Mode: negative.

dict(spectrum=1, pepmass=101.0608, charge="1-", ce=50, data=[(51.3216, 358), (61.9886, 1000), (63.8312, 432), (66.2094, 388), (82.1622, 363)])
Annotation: The ion is C5H9O2-. A better scan would help confirm this. Much of the strong signal is not assigned to this ion. tR 4.6 min.

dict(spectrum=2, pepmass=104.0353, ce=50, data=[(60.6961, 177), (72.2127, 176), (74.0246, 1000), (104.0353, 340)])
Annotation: Likely formula C3H7NO3 ([M-H]-, ion C3H6NO3-). A better scan would help confirm this. tR 4.7 min.
Peaks: 104.0353: C3H6NO3- precursor; 74.0246: C2H4NO2-
Possible structures for C3H7NO3 [M-H]- (probability): SERINE, NC(CO)C(=O)O, p=0.23; 2,3-dihydroxypropanamide, NC(=O)C(O)CO, p=0.03; not listed, p=0.74

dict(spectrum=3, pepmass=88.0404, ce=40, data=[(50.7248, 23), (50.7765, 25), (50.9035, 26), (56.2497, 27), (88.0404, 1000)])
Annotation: Ion formula probably C3H6NO2-. A better scan would help confirm this. tR 4.7 min.

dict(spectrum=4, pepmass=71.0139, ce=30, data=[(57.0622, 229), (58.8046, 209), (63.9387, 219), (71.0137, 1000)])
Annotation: The ion is C3H3O2-. Possibly formed in the source. tR 4.7 min.

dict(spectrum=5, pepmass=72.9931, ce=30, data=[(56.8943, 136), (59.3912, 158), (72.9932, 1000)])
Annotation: Ion formula probably C2HO3-. Another ion of the same compound would help confirm this. The spectrum may be mixed. tR 4.7 min.

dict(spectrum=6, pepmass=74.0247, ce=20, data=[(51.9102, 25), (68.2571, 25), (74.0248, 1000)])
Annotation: The ion is C2H4NO2-. A better scan would help confirm this. tR 4.7 min.

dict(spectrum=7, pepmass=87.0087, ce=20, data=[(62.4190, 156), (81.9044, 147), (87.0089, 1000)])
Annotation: Ion formula probably C3H3O3-. Another ion of the same compound would help confirm this. tR 4.7 min.

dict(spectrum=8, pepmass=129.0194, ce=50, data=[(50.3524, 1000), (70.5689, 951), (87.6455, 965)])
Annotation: Ion formula probably C5H5O4-. A better scan would help confirm this. Much of the strong signal is not assigned to this ion. tR 4.7 min.

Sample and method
Instrument: Thermo Orbitrap Exploris 120
Sample metadata: method: QC scan range m/z 70-1050; run type: pooled QC; chromatography: HILIC; Atlantis Premier BEH Z-HILIC Column (2.1 × 100 mm, 1.7 μm); material: Colon
Dataset: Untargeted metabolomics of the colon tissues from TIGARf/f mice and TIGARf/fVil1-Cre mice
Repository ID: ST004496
